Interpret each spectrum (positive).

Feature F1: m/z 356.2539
(356.255 100%) (C18H34N3O4+ (precursor))
(310.249 2%)
(244.175 10%)
(244.145 3%)
(243.171 65%)
(240.180 4%)
(239.176 12%) (C13H23N2O2+ (C5H11NO2 lost))
(229.152 2%)
(212.182 3%)
(211.180 18%) (C12H23N2O+ (C6H11NO3 lost))
(199.184 2%)
(198.161 3%) (C10H20N3O+ (C8H14O3 lost))
(197.165 9%) (C11H21N2O+ (C7H13NO3 lost))
(155.162 4%)
(154.159 15%) (C10H20N+)
(144.080 2%)
(116.071 3%) (C5H10NO2+)
(98.097 5%) (C6H12N+)
ID: Ion C18H34N3O4+, likely [M+H]+ of C18H33N3O4; structure open. Likely class: Carboxylic acids and derivatives. A better scan would help confirm this. Estimated probability 0.70. Observed at 3.3 min.

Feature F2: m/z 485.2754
(485.274 100%)
(472.289 8%)
(427.270 9%) (C24H35N4O3+ (C2H2O2 lost))
(342.180 12%) (C19H24N3O3+ (C7H13NO2 lost))
(258.128 14%)
(257.127 72%)
(245.129 19%)
(244.124 10%)
(241.151 23%) (C7H21N4O5+)
(229.132 30%) (C14H17N2O+)
(217.129 10%) (C8H17N4O3+)
(201.136 49%)
(199.143 31%) (C10H19N2O2+)
(188.112 11%)
(187.108 95%) (C8H15N2O3+)
(171.147 18%) (C9H19N2O+)
(132.079 12%) (C9H10N+)
(116.069 12%)
ID: Ion C26H37N4O5+, likely [M+H]+ of C26H36N4O5; structure open. Likely class: Carboxylic acids and derivatives. A better scan would help confirm this. Estimated probability 0.81. Observed at 3.3 min.

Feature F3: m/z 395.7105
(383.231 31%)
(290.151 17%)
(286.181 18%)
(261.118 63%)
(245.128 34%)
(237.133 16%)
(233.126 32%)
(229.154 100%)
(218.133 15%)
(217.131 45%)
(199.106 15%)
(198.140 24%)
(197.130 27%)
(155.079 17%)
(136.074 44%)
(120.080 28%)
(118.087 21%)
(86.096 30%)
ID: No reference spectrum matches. No confident formula. Low-mass fragments fit 118.087 C5H12NO2+, 86.096 C5H12N+. Commonly read as 86.096 (leucine or isoleucine immonium), though other structures fit. Observed at 3.4 min.

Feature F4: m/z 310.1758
(310.176 100%) (C15H24N3O4+ (precursor))
(266.075 2%)
(265.175 3%)
(264.171 3%) (C14H22N3O2+ (CH2O2 lost))
(236.174 2%) (C13H22N3O+ (C2H2O3 lost))
(229.128 2%)
(210.126 2%)
(201.121 3%) (C9H17N2O3+ (C6H7NO lost))
(193.098 15%) (C10H13N2O2+ (C5H11NO2 lost))
(193.066 2%)
(166.090 3%)
(165.101 26%) (C9H13N2O+ (C6H11NO3 lost))
(165.070 5%) (C13H9+ (C2H15N3O4 lost))
(144.868 1%)
(122.088 2%)
(120.081 5%) (C8H10N+ (C7H14N2O4 lost))
(90.037 1%)
(86.098 2%) (C5H12N+)
ID: Ion C15H24N3O4+, likely [M+H]+ of C15H23N3O4; structure open. Estimated probability 0.82. Observed at 3.4 min.

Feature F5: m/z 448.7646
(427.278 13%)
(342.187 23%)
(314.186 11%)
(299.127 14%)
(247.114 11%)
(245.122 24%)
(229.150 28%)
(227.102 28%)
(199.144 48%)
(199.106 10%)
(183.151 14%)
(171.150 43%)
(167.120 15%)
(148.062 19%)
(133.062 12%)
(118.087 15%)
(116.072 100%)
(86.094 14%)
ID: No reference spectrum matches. No confident formula. Low-mass fragments fit 118.087 C5H12NO2+, 116.072 C5H10NO2+. Observed at 3.4 min.

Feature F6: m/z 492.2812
(490.308 7%)
(489.305 12%)
(395.269 7%)
(361.197 19%)
(360.192 100%) (C19H26N3O4+ (C5H12N2O2 lost))
(297.202 7%)
(296.197 21%)
(279.174 7%) (C20H23O+)
(264.143 8%)
(263.140 49%)
(245.129 8%) (C14H17N2O2+)
(230.111 10%)
(229.155 21%) (C11H21N2O3+)
(201.125 6%)
(197.129 17%) (C10H17N2O2+)
(185.090 7%)
(169.131 7%)
(116.071 6%) (C5H10NO2+)
ID: Best ion formula, uncertain: C24H38N5O6+. Estimated probability 0.51. Observed at 3.4 min.

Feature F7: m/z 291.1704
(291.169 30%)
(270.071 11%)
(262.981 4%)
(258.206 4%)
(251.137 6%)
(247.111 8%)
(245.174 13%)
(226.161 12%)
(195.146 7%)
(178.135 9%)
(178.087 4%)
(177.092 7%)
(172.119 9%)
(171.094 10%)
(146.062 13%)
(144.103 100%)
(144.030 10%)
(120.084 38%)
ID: Composition C16H23N2O3+; not identified further. A better scan would help confirm this. Observed at 3.4 min.

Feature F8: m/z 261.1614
(259.122 12%)
(242.034 16%)
(234.168 39%)
(233.157 41%)
(216.150 12%)
(206.098 16%)
(189.148 16%)
(188.840 4%)
(188.144 100%) (C13H18N+ (C2H3NO2 lost))
(155.087 18%) (C12H11+ (C3H10N2O2 lost))
(154.123 40%) (C9H16NO+ (C6H5NO lost))
(120.080 60%) (C8H10N+ (C7H11NO2 lost))
(120.067 46%)
ID: Best ion formula, uncertain: C15H21N2O2+. A better scan would help confirm this. Estimated probability 0.69. Observed at 3.5 min.

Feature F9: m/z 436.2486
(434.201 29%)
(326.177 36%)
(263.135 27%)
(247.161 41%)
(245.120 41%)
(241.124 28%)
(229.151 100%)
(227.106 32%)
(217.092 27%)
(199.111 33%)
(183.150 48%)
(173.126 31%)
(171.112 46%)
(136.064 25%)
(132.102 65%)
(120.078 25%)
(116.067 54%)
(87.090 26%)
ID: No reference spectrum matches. No confident formula. Low-mass fragments fit 87.090 C4H11N2+. Observed at 3.5 min.

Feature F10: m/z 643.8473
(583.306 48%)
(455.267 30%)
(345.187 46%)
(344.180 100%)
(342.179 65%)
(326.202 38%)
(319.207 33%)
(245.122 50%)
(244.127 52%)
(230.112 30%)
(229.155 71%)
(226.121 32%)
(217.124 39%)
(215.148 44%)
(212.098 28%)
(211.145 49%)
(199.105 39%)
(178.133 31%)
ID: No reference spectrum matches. No confident formula. Observed at 3.5 min.

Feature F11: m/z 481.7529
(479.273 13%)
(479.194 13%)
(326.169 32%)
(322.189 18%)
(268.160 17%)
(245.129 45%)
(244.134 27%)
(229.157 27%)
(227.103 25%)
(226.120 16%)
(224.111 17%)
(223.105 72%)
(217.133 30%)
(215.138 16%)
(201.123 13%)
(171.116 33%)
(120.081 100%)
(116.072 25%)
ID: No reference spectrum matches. No confident formula. Low-mass fragments fit 116.072 C5H10NO2+. Observed at 3.6 min.

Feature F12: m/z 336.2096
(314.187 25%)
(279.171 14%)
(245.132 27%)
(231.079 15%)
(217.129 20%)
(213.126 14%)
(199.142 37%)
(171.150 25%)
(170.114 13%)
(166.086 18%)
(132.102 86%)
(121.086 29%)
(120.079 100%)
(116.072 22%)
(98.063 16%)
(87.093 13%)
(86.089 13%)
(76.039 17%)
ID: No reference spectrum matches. No confident formula. Low-mass fragments fit 87.093 C4H11N2+, 76.039 C2H6NO2+. Observed at 3.6 min.

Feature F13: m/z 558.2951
(558.296 15%) (C28H40N5O7+ (precursor))
(461.289 15%)
(445.255 18%)
(360.193 69%)
(325.190 15%)
(308.194 17%)
(263.136 26%)
(245.121 15%) (C9H17N4O4+)
(244.130 30%)
(230.107 12%)
(229.154 100%) (C11H21N2O3+)
(228.136 25%)
(219.136 17%) (C14H19O2+)
(217.133 17%) (C13H17N2O+)
(215.138 21%) (C10H19N2O3+)
(201.132 16%)
(200.136 35%)
(116.069 30%) (C5H10NO2+)
ID: Best ion formula, uncertain: C28H40N5O7+. A better scan would help confirm this. Estimated probability 0.70. Observed at 3.6 min.

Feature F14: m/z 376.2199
(376.222 100%) (C20H30N3O4+ (precursor))
(277.160 2%)
(265.131 2%)
(264.143 7%)
(263.139 53%) (C14H19N2O3+ (C6H11NO lost))
(260.153 3%)
(259.145 16%) (C15H19N2O2+ (C5H11NO2 lost))
(232.155 5%)
(231.150 19%) (C14H19N2O+ (C6H11NO3 lost))
(229.156 5%) (C11H21N2O3+ (C9H9NO lost))
(229.116 2%)
(217.134 13%) (C13H17N2O+ (C7H13NO3 lost))
(175.130 5%)
(174.127 68%) (C12H16N+)
(118.067 3%) (C8H8N+)
(117.071 2%)
(106.064 6%) (C7H8N+)
(91.058 2%)
ID: Best ion formula, uncertain: C20H30N3O4+. Estimated probability 0.88. Observed at 3.6 min.

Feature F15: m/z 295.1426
(295.143 100%) (C18H19N2O2+ (precursor))
(268.156 9%)
(267.156 27%)
(253.270 5%)
(252.110 9%)
(250.109 5%)
(222.129 15%) (C16H16N+ (C2H3NO2 lost))
(222.102 15%)
(216.086 10%)
(208.089 6%)
(183.153 17%)
(130.063 14%)
(120.082 98%) (C8H10N+ (C10H9NO2 lost))
(120.057 10%)
(113.917 5%)
ID: Ion C18H19N2O2+, likely [M+H]+ of C18H18N2O2; structure open. A better scan would help confirm this. Estimated probability 0.76. Observed at 3.6 min.

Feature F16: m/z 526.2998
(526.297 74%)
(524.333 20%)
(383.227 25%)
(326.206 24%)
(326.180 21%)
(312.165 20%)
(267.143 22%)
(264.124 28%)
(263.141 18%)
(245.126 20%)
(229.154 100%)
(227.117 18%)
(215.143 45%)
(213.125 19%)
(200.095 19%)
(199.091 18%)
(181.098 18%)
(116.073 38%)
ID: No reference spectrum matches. No confident formula. Observed at 3.6 min.

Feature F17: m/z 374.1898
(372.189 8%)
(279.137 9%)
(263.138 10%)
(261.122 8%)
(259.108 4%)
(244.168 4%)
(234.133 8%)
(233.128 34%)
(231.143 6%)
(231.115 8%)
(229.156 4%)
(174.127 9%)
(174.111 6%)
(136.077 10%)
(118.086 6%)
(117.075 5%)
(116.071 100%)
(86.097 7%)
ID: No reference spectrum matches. Formula candidates: C16H28N3O7+ (score 0.13, explains 88%). Low-mass fragments fit 118.086 C5H12NO2+, 116.071 C5H10NO2+, 86.097 C5H12N+. Observed at 3.7 min.

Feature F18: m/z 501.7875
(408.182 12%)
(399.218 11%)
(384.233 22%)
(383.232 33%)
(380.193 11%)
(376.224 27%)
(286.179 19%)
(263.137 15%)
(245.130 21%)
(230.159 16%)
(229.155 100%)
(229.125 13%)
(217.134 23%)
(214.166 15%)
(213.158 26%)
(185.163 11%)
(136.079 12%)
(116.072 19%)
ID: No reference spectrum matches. No confident formula. Low-mass fragments fit 116.072 C5H10NO2+. Observed at 3.8 min.

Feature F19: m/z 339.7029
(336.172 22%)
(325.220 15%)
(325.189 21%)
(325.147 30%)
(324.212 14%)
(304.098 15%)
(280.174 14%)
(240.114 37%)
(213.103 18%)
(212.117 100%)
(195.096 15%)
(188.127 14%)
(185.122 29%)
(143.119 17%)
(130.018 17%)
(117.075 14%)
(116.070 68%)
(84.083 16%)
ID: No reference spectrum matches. No confident formula. Low-mass fragments fit 116.070 C5H10NO2+. Observed at 3.8 min.

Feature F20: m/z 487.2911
(487.295 75%) (C26H39N4O5+ (precursor))
(407.217 19%)
(385.263 20%) (C22H33N4O2+ (C4H6O3 lost))
(326.204 45%) (C16H28N3O4+ (C10H11NO lost))
(263.135 50%) (C9H19N4O5+)
(258.143 21%) (C11H20N3O4+)
(245.124 30%) (C9H17N4O4+)
(244.130 22%) (C10H18N3O4+)
(239.141 20%)
(231.154 19%)
(229.154 100%) (C11H21N2O3+)
(227.102 29%) (C10H15N2O4+)
(215.139 50%) (C10H19N2O3+)
(190.122 34%) (C12H16NO+)
(188.144 40%) (C13H18N+)
(183.141 20%)
(116.071 43%) (C5H10NO2+)
(86.094 26%)
ID: Ion C26H39N4O5+, likely [M+H]+ of C26H38N4O5; structure open. A better scan would help confirm this. Estimated probability 0.72. Observed at 3.8 min.

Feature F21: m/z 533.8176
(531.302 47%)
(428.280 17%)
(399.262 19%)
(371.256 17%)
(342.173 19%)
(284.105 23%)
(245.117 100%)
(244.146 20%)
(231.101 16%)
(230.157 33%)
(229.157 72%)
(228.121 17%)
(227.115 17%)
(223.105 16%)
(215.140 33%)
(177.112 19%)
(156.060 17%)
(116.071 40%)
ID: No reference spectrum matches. No confident formula. Low-mass fragments fit 116.071 C5H10NO2+. Observed at 3.9 min.

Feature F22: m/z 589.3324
(445.263 5%)
(360.166 6%) (C17H22N5O4+)
(347.144 10%) (C15H19N6O4+)
(344.171 4%)
(328.225 6%)
(327.214 16%)
(326.208 100%)
(319.148 6%)
(264.138 20%) (C18H18NO+)
(245.115 12%)
(244.126 6%)
(237.128 5%)
(236.141 43%)
(229.157 44%) (C16H21O+)
(211.142 6%)
(184.078 11%)
(126.055 5%) (C6H8NO2+)
(116.074 9%)
ID: Ion C29H45N6O7+, likely [M+H]+ of C29H44N6O7; structure open. Estimated probability 0.79. Observed at 3.9 min.

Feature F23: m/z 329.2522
(329.255 100%) (C16H33N4O3+ (precursor))
(319.204 2%)
(313.222 2%) (C15H29N4O3+ (CH4 lost))
(312.229 3%) (C16H30N3O3+ (NH3 lost))
(271.221 1%)
(270.204 8%) (C15H28NO3+ (CH5N3 lost))
(269.205 2%)
(224.199 2%) (C14H26NO+ (C2H7N3O2 lost))
(215.166 1%) (C12H23O3+ (C4H10N4 lost))
(197.127 2%) (C10H17N2O2+ (C6H16N2O lost))
(183.109 2%)
(176.061 2%)
(175.120 17%) (C6H15N4O2+ (C10H18O lost))
(158.089 7%)
(116.067 3%)
(112.082 2%)
(86.095 2%) (C5H12N+)
(85.080 2%)
ID: Ion C16H33N4O3+, likely [M+H]+ of C16H32N4O3; structure open. Estimated probability 0.75. Observed at 3.9 min.
Candidates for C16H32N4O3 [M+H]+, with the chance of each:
  0.09 C10:0 N-Acyl Arginine, CCCCCCCCCC(=O)NC(CCCNC(=N)N)C(=O)O (in silico)
  0.91 none of these

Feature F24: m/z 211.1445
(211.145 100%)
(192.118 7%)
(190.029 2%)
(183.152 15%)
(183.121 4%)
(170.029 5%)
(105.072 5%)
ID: Best ion formula, uncertain: C11H19N2O2+. A better scan would help confirm this. Observed at 4.0 min.

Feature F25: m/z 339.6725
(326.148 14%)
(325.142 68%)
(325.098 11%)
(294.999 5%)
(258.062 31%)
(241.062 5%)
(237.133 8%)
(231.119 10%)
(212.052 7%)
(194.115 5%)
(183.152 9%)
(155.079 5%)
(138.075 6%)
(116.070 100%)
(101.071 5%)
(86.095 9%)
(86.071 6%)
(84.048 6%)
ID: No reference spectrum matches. No confident formula. Low-mass fragments fit 116.070 C5H10NO2+, 101.071 C4H9N2O+, 86.095 C5H12N+. Observed at 4.0 min.

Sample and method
Species: Staphylococcus epidermidis
Mass spectrometer: maXis
Material: bacterial culture supernatant extract
Medium: Tryptic Soy Broth
Setting: healthy human skin isolate
Extract: methanol
Study: Staphylococcus healthy skin isolates
